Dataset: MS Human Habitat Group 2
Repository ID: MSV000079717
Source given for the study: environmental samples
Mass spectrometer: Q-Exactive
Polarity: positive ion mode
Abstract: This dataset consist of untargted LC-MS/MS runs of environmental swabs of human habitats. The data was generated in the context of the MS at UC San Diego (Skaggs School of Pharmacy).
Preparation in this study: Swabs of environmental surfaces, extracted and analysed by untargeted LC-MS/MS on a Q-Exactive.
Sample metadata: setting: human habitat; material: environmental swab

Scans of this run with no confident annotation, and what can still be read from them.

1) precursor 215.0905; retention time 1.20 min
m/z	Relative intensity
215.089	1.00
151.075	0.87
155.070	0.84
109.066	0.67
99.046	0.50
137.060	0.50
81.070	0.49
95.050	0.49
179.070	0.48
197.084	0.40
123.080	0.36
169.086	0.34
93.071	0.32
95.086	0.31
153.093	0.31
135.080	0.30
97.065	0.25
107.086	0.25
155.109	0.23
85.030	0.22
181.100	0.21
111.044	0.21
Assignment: Mass differences fit 2 H2O to 179.070, CH2O2 to 169.086, C2H4O2 to 155.070, CH2O2 + H2O to 151.075. By mass alone: 111.044 C6H7O2+, 107.086 C8H11+, 97.065 C6H9O+, 95.086 C7H11+, 95.050 C6H7O+, 81.070 C6H9+.

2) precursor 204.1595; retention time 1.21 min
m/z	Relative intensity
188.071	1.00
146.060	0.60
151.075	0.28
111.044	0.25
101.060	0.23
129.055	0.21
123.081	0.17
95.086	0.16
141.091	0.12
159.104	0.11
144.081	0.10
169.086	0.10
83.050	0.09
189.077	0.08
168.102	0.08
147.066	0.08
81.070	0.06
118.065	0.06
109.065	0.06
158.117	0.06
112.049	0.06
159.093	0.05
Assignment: Tentative composition C10H22NO3+. Much of the strong signal is not assigned to this ion.

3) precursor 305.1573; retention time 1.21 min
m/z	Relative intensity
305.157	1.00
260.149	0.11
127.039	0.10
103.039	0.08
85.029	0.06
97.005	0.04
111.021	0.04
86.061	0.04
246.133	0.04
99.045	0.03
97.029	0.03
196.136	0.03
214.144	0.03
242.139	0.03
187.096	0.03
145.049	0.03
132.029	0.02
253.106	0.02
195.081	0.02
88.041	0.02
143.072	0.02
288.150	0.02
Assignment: Tentative composition C12H26NaO7+. This ion alone may not settle the call.

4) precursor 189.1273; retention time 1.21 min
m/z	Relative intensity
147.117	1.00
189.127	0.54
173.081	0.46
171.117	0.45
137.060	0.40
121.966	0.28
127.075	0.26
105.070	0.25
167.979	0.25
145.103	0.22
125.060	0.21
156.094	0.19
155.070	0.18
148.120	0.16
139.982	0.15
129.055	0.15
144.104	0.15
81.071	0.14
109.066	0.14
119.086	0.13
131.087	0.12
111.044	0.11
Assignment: Tentative composition C13H17O+. Much of the strong signal is not assigned to this ion.

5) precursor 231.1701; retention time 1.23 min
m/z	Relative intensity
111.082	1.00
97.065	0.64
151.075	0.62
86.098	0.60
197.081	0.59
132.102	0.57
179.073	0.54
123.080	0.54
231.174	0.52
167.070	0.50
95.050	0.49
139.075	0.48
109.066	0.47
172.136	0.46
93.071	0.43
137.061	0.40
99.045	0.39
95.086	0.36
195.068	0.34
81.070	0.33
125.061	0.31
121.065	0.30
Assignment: By mass alone: 99.045 C5H7O2+, 97.065 C6H9O+, 95.086 C7H11+, 81.070 C6H9+.

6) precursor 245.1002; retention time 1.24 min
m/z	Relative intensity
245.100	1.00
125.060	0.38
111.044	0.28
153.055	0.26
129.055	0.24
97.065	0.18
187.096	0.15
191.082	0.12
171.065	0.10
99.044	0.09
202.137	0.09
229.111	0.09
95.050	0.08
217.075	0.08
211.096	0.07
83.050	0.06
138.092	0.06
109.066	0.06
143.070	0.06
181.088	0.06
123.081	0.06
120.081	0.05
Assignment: By mass alone: 143.070 C7H11O3+, 138.092 C8H12NO+, 125.060 C7H9O2+, 120.081 C8H10N+, 95.050 C6H7O+, 83.050 C5H7O+.

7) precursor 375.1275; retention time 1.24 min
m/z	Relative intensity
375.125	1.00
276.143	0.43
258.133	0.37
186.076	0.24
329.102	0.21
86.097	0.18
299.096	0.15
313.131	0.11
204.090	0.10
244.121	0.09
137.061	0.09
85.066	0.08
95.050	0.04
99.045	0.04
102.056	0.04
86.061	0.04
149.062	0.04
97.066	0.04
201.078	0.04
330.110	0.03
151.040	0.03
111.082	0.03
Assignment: By mass alone: 86.097 C5H12N+. Commonly read as 86.097 (leucine or isoleucine immonium), though other structures fit.

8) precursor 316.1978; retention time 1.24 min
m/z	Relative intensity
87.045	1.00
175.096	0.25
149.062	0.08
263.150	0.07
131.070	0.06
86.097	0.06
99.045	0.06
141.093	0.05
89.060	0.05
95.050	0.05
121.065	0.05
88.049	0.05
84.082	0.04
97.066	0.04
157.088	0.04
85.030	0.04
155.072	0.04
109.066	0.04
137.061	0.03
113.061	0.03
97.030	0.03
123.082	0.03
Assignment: By mass alone: 99.045 C5H7O2+, 95.050 C6H7O+, 89.060 C4H9O2+, 87.045 C4H7O2+, 86.097 C5H12N+.
